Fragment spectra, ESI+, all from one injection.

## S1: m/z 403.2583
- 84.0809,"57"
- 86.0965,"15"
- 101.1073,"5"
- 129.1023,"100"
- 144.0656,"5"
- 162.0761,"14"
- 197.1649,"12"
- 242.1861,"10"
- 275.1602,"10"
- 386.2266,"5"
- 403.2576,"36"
By mass alone: 162.0761 C6H12NO4+, 144.0656 C6H10NO3+, 129.1023 C6H13N2O+, 86.0965 C5H12N+, 84.0809 C5H10N+. Tentative formulas, best first: C23H35N2O4+, score 0.42. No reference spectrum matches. It comes off at 0.7 min.

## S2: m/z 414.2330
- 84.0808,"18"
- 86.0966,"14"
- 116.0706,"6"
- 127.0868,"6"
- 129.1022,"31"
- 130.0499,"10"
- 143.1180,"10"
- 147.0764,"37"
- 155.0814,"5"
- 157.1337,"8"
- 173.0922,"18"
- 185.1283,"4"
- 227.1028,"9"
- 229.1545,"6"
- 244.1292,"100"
By mass alone: 173.0922 C7H13N2O3+, 157.1337 C8H17N2O+, 147.0764 C5H11N2O3+, 143.1180 C7H15N2O+, 130.0499 C5H8NO3+, 129.1022 C6H13N2O+, 127.0868 C6H11N2O+, 116.0706 C5H10NO2+, 86.0966 C5H12N+, 84.0808 C5H10N+. Formula: undetermined. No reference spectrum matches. It comes off at 1.0 min.

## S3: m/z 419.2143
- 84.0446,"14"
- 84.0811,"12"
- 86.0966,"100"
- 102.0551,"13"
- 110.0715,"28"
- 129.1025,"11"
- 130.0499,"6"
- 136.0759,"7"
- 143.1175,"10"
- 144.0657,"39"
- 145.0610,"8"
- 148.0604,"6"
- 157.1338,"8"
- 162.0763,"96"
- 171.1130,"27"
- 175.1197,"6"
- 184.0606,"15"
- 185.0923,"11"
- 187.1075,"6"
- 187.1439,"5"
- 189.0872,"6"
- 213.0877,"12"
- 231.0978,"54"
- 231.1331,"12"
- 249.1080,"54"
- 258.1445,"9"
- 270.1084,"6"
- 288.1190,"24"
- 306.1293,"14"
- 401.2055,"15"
By mass alone: 171.1130 C8H15N2O2+, 162.0763 C6H12NO4+, 157.1338 C8H17N2O+, 145.0610 C5H9N2O3+, 144.0657 C6H10NO3+, 136.0759 C8H10NO+, 130.0499 C5H8NO3+, 129.1025 C6H13N2O+, 110.0715 C5H8N3+, 102.0551 C4H8NO2+, 86.0966 C5H12N+, 84.0811 C5H10N+, 84.0446 C4H6NO+. Tentative formulas, best first: C17H31N4O8+, score 0.25. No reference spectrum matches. It comes off at 0.6 min.

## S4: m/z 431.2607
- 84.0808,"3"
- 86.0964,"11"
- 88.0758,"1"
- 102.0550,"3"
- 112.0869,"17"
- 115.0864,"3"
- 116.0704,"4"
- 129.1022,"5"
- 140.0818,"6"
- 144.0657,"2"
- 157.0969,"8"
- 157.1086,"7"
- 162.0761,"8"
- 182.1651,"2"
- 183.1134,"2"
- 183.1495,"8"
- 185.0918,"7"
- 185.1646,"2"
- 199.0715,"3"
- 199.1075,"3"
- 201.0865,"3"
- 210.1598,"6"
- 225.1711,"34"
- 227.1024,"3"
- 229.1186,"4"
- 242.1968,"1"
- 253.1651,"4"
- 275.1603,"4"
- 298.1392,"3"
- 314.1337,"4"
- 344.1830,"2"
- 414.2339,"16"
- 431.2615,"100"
Ion formula probably C18H35N6O6+. It comes off at 1.1 min.
Fragment ions: 84.0808 C5H10N+ | 86.0964 C5H12N+ | 88.0758 C4H10NO+ | 102.0550 C4H8NO2+ | 112.0869 C5H10N3+ | 115.0864 C5H11N2O+ | 116.0704 C5H10NO2+ | 129.1022 C6H13N2O+ | 140.0818 C6H10N3O+ | 144.0657 C6H10NO3+ | 157.0969 C7H13N2O2+ | 157.1086 C6H13N4O+ | 162.0761 C6H12NO4+ | 182.1651 C10H20N3+ | 183.1134 C9H15N2O2+ | 183.1495 C10H19N2O+ | 185.0918 C8H13N2O3+ | 185.1646 C10H21N2O+ | 199.0715 C8H11N2O4+ | 199.1075 C9H15N2O3+ | 201.0865 C8H13N2O4+ | 210.1598 C11H20N3O+ | 225.1711 C11H21N4O+ | 227.1024 C10H15N2O4+ | 229.1186 C10H17N2O4+ | 242.1968 C11H24N5O+ | 275.1603 C12H23N2O5+ | 298.1392 C13H20N3O5+ | 344.1830 C15H26N3O6+ (loss of C3H9N3) | 414.2339 C18H32N5O6+ (loss of NH3) | 431.2615 C18H35N6O6+ precursor

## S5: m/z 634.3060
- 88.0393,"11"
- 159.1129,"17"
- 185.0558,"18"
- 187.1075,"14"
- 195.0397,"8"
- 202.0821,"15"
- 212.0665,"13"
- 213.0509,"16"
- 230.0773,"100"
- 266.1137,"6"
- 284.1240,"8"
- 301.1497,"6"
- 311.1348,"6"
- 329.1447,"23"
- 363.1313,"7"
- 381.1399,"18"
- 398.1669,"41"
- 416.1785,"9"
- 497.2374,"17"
By mass alone: 159.1129 C7H15N2O2+, 88.0393 C3H6NO2+. Formula: undetermined. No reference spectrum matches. It comes off at 1.1 min.

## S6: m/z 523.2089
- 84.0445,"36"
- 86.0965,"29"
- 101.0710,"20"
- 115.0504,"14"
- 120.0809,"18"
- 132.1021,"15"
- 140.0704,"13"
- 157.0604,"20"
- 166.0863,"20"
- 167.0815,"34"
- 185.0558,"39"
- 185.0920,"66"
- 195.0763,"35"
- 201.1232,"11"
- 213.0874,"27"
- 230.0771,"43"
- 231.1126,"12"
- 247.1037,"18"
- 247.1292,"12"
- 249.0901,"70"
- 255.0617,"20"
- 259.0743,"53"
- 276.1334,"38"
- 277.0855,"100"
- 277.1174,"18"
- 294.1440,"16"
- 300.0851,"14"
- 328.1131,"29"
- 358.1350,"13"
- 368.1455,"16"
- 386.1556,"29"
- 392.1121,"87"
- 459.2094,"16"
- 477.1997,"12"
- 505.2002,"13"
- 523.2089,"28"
Losses from the precursor: H2O to 505.2002. By mass alone: 167.0815 C8H11N2O2+, 157.0604 C6H9N2O3+, 140.0704 C7H10NO2+, 132.1021 C6H14NO2+, 120.0809 C8H10N+, 115.0504 C4H7N2O2+, 101.0710 C4H9N2O+, 86.0965 C5H12N+, 84.0445 C4H6NO+. Formula: undetermined. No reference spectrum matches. It comes off at 1.4 min.

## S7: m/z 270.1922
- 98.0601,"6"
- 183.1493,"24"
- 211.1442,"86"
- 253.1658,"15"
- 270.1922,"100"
Tentatively cyclo(L-Leu-Arg), CC(C)CC1NC(=O)C(CCCNC(=N)N)NC1=O or a related isomer (C12H23N5O2, [M+H]+). Likely class: Carboxylic acids and derivatives. It comes off at 0.8 min.
Fragment ions: 98.0601 C5H8NO+ | 183.1493 C10H19N2O+ (loss of C2H5N3O) | 211.1442 C11H19N2O2+ (loss of CH5N3) | 253.1658 C12H21N4O2+ (loss of NH3) | 270.1922 C12H24N5O2+ precursor
Possible structures for C12H23N5O2 [M+H]+ (probability): cyclo(L-Leu-Arg), CC(C)CC1NC(=O)C(CCCNC(=N)N)NC1=O 0.36 | CCC(C)C1NC(=O)C(CCCNC(=N)N)NC1=O (in silico) 0.08 | something else 0.56

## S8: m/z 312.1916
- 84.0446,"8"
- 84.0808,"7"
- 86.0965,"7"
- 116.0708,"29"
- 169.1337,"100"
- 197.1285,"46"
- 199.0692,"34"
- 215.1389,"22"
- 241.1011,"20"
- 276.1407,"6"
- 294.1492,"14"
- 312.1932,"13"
Likely formula C15H25N3O4 ([M+H]+, ion C15H26N3O4+). It comes off at 0.7 min.
Fragment ions: 84.0446 C4H6NO+ | 84.0808 C5H10N+ | 86.0965 C5H12N+ | 116.0708 C5H10NO2+ | 169.1337 C9H17N2O+ | 197.1285 C10H17N2O2+ | 215.1389 C10H19N2O3+ (loss of C5H7NO) | 312.1932 C15H26N3O4+ precursor

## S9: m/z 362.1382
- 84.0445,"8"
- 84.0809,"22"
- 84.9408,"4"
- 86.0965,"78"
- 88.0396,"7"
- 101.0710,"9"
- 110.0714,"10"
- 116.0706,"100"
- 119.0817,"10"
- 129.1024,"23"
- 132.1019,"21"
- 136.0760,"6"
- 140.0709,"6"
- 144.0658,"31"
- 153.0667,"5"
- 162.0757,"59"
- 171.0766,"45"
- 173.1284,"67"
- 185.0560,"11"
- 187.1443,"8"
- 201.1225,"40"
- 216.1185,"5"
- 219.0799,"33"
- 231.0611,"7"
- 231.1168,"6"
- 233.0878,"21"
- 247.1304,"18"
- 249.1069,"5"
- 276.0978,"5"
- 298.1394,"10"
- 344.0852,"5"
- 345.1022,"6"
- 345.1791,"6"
Ion formula probably C14H24N3O6S+. It comes off at 1.0 min.
Fragment ions: 84.0445 C4H6NO+ | 84.0809 C5H10N+ | 86.0965 C5H12N+ | 88.0396 C3H6NO2+ | 101.0710 C4H9N2O+ | 110.0714 C5H8N3+ | 116.0706 C5H10NO2+ | 119.0817 C4H11N2O2+ | 129.1024 C6H13N2O+ | 132.1019 C6H14NO2+ | 136.0760 C8H10NO+ | 140.0709 C7H10NO2+ | 144.0658 C6H10NO3+ | 153.0667 C7H9N2O2+ | 162.0757 C6H12NO4+ | 171.0766 C7H11N2O3+ | 173.1284 C8H17N2O2+ | 185.0560 C7H9N2O4+ | 187.1443 C9H19N2O2+ | 219.0799 C8H15N2O3S+ | 231.0611 C8H11N2O6+ | 231.1168 C10H19N2O2S+ | 233.0878 C13H15NOS+• | 276.0978 C13H14N3O4+ (loss of CH10O2S) | 298.1394 C13H20N3O5+ (loss of CH4OS)
Possible structures for C14H23N3O6S [M+H]+ (probability): Asp-Met-Pro, CSCCC(NC(=O)C(N)CC(=O)O)C(=O)N1CCCC1C(=O)O 0.14 | something else 0.86

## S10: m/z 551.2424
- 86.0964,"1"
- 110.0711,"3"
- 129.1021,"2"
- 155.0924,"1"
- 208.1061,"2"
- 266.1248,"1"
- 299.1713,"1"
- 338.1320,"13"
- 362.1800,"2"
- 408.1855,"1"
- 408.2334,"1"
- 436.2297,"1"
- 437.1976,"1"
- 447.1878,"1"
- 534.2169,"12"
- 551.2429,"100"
Losses from the precursor: NH3 to 534.2169. By mass alone: 129.1021 C6H13N2O+, 110.0711 C5H8N3+, 86.0964 C5H12N+. Tentative formulas, best first: C28H35N6O4S+, score 0.12. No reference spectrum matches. It comes off at 1.4 min.

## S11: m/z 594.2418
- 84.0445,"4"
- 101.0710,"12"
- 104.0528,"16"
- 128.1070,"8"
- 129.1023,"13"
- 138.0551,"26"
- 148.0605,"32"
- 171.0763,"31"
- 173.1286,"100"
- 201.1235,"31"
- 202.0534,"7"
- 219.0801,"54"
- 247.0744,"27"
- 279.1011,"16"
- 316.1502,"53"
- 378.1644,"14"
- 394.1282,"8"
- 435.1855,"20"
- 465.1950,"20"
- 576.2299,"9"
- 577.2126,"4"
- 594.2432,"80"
Likely formula C23H39N5O11S ([M+H]+, ion C23H40N5O11S+). It comes off at 1.4 min.
Fragment ions: 84.0445 C4H6NO+ | 101.0710 C4H9N2O+ | 104.0528 C4H10NS+ | 128.1070 C7H14NO+ | 129.1023 C6H13N2O+ | 138.0551 C7H8NO2+ | 148.0605 C5H10NO4+ | 171.0763 C7H11N2O3+ | 173.1286 C8H17N2O2+ | 201.1235 C9H17N2O3+ | 202.0534 C8H12NO3S+ | 316.1502 C13H22N3O6+ | 378.1644 C10H28N5O8S+ | 394.1282 C14H24N3O8S+ | 435.1855 C19H31O11+ | 594.2432 C23H40N5O11S+ precursor

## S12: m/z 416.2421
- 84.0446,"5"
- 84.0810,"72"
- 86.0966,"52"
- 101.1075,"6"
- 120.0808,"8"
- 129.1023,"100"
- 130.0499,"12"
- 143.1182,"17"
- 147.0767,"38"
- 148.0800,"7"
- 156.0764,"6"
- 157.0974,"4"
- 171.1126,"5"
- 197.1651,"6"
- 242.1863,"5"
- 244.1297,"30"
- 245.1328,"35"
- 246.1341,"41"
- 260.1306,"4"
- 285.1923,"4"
By mass alone: 156.0764 C6H10N3O2+, 147.0767 C5H11N2O3+, 143.1182 C7H15N2O+, 130.0499 C5H8NO3+, 129.1023 C6H13N2O+, 120.0808 C8H10N+, 101.1075 C5H13N2+, 86.0966 C5H12N+, 84.0810 C5H10N+, 84.0446 C4H6NO+. Formula: undetermined. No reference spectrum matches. It comes off at 1.2 min.

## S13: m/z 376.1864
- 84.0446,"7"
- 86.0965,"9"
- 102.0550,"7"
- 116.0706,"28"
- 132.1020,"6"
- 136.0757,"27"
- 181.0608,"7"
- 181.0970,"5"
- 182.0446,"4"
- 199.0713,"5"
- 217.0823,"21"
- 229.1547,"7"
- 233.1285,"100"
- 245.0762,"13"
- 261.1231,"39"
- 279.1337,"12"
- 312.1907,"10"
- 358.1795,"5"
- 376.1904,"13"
Tentatively Pro-Tyr-Pro, O=C(NC(Cc1ccc(O)cc1)C(=O)N1CCCC1C(=O)O)C1CCCN1 or a related isomer (C19H25N3O5, [M+H]+). It comes off at 1.2 min.
Fragment ions: 84.0446 C4H6NO+ | 86.0965 C5H12N+ | 102.0550 C4H8NO2+ | 116.0706 C5H10NO2+ | 132.1020 C6H14NO2+ | 136.0757 C8H10NO+ | 181.0608 C8H9N2O3+ | 181.0970 C9H13N2O2+ | 182.0446 C8H8NO4+ | 199.0713 C8H11N2O4+ | 217.0823 C8H13N2O5+ | 229.1547 C11H21N2O3+ | 233.1285 C13H17N2O2+ | 261.1231 C14H17N2O3+ | 279.1337 C14H19N2O4+ (loss of C5H7NO) | 376.1904 C19H26N3O5+ precursor
Possible structures for C19H25N3O5 [M+H]+ (probability): Pro-Tyr-Pro, O=C(NC(Cc1ccc(O)cc1)C(=O)N1CCCC1C(=O)O)C1CCCN1 0.68 | something else 0.32

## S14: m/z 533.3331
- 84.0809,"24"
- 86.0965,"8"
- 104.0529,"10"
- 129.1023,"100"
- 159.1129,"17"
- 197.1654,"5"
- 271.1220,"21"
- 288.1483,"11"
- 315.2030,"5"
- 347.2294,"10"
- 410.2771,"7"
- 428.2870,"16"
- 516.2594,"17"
Ion formula probably C28H45N4O6+. It comes off at 0.7 min.
Fragment ions: 84.0809 C5H10N+ | 86.0965 C5H12N+ | 129.1023 C6H13N2O+ | 159.1129 C7H15N2O2+ | 197.1654 C11H21N2O+ | 271.1220 C19H15N2+ | 315.2030 C14H27N4O4+ | 347.2294 C15H31N4O5+ | 428.2870 C22H40N2O6+•

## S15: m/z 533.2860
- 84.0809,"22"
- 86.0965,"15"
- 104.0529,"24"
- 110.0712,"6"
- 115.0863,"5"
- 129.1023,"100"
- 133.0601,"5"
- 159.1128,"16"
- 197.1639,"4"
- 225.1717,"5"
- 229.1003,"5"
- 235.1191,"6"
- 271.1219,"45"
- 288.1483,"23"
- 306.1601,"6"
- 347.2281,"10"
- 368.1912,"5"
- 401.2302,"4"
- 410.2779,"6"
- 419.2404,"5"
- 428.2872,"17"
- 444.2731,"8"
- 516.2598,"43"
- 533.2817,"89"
Losses from the precursor: NH3 to 516.2598. By mass alone: 159.1128 C7H15N2O2+, 129.1023 C6H13N2O+, 115.0863 C5H11N2O+, 110.0712 C5H8N3+, 86.0965 C5H12N+, 84.0809 C5H10N+. Formula: undetermined. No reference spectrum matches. It comes off at 0.8 min.

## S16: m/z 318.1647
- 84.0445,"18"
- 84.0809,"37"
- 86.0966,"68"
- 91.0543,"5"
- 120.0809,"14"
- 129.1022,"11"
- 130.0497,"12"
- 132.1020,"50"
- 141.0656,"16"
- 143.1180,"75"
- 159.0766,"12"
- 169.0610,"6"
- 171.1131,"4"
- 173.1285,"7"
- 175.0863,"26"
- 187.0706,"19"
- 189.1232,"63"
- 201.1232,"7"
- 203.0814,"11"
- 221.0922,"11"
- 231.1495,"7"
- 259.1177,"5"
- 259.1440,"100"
Likely formula C13H23N3O6 ([M+H]+, ion C13H24N3O6+). It comes off at 0.8 min.
Fragment ions: 84.0445 C4H6NO+ | 84.0809 C5H10N+ | 86.0966 C5H12N+ | 91.0543 C7H7+ | 120.0809 C8H10N+ | 129.1022 C6H13N2O+ | 130.0497 C5H8NO3+ | 132.1020 C6H14NO2+ | 141.0656 C6H9N2O2+ | 143.1180 C7H15N2O+ | 159.0766 C6H11N2O3+ | 169.0610 C7H9N2O3+ | 171.1131 C8H15N2O2+ | 173.1285 C8H17N2O2+ | 175.0863 C10H11N2O+ | 187.0706 C7H11N2O4+ | 189.1232 C8H17N2O3+ | 201.1232 C9H17N2O3+ | 203.0814 C11H11N2O2+ | 221.0922 C11H13N2O3+ (loss of C2H11NO3) | 259.1177 C12H19O6+ (loss of CH5N3)
Possible structures for C13H23N3O6 [M+H]+ (probability): Glu-Gly-Ile, CCC(C)C(NC(=O)CNC(=O)C(N)CCC(=O)O)C(=O)O 0.06 | Glu-Gly-Leu, CC(C)CC(NC(=O)CNC(=O)C(N)CCC(=O)O)C(=O)O 0.05 | something else 0.89

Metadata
Source: Bacillus subtilis
Mass spectrometer: Q-Exactive
Genotype: wild type
Data set: SystemWide MS course MZmine-GNPS tutorial Test Data
Accession: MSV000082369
